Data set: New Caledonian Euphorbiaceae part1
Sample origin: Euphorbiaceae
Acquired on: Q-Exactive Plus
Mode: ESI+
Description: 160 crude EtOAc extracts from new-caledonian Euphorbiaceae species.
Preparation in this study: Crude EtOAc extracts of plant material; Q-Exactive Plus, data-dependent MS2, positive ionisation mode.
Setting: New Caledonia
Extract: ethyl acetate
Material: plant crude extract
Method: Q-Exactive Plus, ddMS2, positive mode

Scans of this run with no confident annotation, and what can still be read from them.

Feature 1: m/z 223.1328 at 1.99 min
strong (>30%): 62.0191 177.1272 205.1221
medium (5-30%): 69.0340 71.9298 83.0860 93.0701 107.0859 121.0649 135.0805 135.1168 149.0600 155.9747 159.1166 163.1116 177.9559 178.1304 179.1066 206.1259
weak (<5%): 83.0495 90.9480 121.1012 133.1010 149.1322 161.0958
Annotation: Fragments with one fitting formula: 163.1116 C11H15O+, 159.1166 C12H15+, 135.1168 C10H15+, 135.0805 C9H11O+, 121.0649 C8H9O+, 107.0859 C8H11+, 93.0701 C7H9+, 83.0860 C6H11+, 69.0340 C4H5O+.

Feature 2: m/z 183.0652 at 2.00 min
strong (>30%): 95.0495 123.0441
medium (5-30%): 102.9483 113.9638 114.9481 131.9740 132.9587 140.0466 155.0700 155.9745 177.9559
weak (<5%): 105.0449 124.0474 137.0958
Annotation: Fragments with one fitting formula: 155.0700 C8H11O3+, 123.0441 C7H7O2+, 95.0495 C6H7O+. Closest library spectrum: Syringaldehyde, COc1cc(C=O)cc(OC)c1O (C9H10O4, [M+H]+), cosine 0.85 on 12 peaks; too weak to name it.

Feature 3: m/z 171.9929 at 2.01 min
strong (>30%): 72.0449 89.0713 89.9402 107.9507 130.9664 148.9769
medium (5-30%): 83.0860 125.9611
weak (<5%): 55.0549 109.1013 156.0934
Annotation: Likely inorganic or metal-containing ion.

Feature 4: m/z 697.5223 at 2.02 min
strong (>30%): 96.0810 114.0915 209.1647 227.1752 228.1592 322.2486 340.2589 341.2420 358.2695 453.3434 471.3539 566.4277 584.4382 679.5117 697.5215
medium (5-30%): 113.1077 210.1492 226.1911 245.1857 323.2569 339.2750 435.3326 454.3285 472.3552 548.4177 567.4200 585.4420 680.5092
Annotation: Fragments with one fitting formula: 114.0915 C6H12NO+, 113.1077 C6H13N2+, 96.0810 C6H10N+.

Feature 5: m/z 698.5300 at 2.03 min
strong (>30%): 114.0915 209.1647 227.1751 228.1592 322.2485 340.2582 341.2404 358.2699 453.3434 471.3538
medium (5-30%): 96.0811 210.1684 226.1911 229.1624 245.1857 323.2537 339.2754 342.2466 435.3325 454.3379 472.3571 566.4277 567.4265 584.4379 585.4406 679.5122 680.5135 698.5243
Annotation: Fragments with one fitting formula: 114.0915 C6H12NO+, 96.0811 C6H10N+.

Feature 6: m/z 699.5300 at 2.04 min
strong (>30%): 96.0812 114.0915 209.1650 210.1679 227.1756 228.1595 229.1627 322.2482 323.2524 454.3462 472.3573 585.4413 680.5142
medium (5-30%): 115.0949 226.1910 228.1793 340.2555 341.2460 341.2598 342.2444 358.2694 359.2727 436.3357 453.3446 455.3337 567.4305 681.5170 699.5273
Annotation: Fragments with one fitting formula: 114.0915 C6H12NO+, 96.0812 C6H10N+.

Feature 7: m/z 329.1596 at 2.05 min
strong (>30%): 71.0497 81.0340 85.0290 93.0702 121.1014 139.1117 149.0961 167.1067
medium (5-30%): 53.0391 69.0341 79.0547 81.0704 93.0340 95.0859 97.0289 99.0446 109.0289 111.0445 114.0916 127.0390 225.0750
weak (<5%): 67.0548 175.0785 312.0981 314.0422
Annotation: Fragments with one fitting formula: 149.0961 C10H13O+, 139.1117 C9H15O+, 127.0390 C6H7O3+, 121.1014 C9H13+, 114.0916 C6H12NO+, 111.0445 C6H7O2+, 109.0289 C6H5O2+, 99.0446 C5H7O2+, 97.0289 C5H5O2+, 95.0859 C7H11+, 93.0702 C7H9+, 93.0340 C6H5O+, 85.0290 C4H5O2+, 81.0704 C6H9+, 81.0340 C5H5O+, 79.0547 C6H7+, 71.0497 C4H7O+, 69.0341 C4H5O+, 53.0391 C4H5+.

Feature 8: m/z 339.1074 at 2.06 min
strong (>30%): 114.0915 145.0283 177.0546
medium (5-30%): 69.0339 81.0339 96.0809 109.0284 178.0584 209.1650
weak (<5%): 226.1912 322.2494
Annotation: Fragments with one fitting formula: 114.0915 C6H12NO+, 109.0284 C6H5O2+, 96.0809 C6H10N+, 81.0339 C5H5O+, 69.0339 C4H5O+.

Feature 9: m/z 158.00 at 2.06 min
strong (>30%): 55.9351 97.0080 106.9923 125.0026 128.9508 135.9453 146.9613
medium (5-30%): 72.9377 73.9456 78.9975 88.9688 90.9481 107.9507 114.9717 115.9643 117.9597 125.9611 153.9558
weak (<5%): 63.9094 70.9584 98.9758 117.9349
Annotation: Likely inorganic or metal-containing ion.

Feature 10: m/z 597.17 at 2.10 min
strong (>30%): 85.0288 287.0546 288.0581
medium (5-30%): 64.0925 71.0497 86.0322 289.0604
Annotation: Fragments with one fitting formula: 85.0288 C4H5O2+, 71.0497 C4H7O+.

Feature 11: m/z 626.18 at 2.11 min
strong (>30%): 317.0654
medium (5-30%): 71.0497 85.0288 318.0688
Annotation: Composition C28H33O16+; not identified further. Likely class: Flavonoids. What was isolated is the M+1 isotope of that ion.

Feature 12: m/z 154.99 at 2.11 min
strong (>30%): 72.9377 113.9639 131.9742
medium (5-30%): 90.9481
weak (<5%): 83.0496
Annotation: Likely inorganic or metal-containing ion.

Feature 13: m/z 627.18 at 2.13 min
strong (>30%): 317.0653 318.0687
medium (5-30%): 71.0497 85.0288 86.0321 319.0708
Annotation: Fragments with one fitting formula: 85.0288 C4H5O2+, 71.0497 C4H7O+.

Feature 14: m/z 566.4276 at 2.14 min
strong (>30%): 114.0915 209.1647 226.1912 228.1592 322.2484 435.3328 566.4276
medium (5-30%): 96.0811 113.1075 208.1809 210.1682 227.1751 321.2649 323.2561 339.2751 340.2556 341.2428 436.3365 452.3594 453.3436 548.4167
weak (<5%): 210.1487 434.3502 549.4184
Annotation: Fragments with one fitting formula: 114.0915 C6H12NO+, 113.1075 C6H13N2+, 96.0811 C6H10N+.

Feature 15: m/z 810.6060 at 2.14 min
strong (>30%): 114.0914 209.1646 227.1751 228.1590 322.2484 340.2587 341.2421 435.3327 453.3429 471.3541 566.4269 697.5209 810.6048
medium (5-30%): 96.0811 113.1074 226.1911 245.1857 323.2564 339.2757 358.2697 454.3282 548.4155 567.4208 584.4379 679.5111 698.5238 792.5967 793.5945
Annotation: Fragments with one fitting formula: 114.0914 C6H12NO+, 113.1074 C6H13N2+, 96.0811 C6H10N+.

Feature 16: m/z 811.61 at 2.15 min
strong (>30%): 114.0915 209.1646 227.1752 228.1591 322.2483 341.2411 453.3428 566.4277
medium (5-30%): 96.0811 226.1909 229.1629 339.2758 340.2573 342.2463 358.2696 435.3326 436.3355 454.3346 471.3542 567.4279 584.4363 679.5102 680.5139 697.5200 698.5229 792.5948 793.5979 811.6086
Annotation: Ion C42H80N7O8+, likely [M+H]+ of C42H79N7O8; structure open. What was isolated is the M+1 isotope of that ion.

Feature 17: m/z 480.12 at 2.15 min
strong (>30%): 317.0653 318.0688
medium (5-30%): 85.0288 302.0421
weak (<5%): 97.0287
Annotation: Best ion formula, uncertain: C22H23O12+. What was isolated is the M+1 isotope of that ion.

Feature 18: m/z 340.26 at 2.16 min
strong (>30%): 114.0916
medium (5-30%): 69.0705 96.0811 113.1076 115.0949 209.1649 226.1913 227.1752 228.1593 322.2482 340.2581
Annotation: Fragments with one fitting formula: 114.0916 C6H12NO+, 113.1076 C6H13N2+, 96.0811 C6H10N+, 69.0705 C5H9+.

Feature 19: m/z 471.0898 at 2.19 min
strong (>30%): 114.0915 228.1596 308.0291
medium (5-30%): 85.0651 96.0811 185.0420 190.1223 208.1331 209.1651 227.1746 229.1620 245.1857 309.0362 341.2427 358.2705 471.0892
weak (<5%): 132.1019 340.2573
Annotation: Fragments with one fitting formula: 114.0915 C6H12NO+, 96.0811 C6H10N+, 85.0651 C5H9O+.
